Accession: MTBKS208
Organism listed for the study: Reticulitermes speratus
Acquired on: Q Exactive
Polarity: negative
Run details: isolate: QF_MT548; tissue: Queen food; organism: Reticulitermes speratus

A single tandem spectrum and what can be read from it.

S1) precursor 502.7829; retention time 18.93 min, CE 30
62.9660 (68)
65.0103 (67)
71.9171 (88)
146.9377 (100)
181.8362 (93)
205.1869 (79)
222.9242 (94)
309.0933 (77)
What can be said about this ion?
Reads as inorganic or metal-containing ion. (p = 0.65)
